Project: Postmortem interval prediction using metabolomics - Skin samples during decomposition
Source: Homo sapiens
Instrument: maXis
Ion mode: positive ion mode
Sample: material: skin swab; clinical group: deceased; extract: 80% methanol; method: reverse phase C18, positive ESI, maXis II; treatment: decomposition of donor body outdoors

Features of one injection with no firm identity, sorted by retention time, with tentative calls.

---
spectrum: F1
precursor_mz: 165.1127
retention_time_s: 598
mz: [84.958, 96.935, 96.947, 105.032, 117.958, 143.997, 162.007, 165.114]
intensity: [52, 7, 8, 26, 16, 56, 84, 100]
Best ion formula, uncertain: C8H13N4+. This scan alone may not settle the call. Some main peaks are unassigned, so the spectrum may be mixed.

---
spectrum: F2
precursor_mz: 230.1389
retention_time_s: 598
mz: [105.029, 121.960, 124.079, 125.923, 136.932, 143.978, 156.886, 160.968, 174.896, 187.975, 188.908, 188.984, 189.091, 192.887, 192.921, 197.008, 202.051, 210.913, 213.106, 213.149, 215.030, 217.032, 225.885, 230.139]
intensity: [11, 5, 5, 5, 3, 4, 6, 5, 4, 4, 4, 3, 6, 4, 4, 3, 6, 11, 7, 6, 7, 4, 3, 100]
Best ion formula, uncertain: C12H16N5+. This ion alone may not settle the call.

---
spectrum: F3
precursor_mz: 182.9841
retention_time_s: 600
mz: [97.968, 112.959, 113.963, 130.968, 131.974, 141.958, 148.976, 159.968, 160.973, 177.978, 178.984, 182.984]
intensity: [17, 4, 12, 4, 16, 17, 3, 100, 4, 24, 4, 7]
Likely inorganic or metal-containing ion. Confidence 0.80.

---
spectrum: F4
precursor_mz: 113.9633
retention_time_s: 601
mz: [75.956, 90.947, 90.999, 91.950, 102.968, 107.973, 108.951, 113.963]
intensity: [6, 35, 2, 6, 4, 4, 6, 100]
Likely iron adduct ion: FeC2H4NO+. This scan alone may not settle the call. Confidence 0.94.
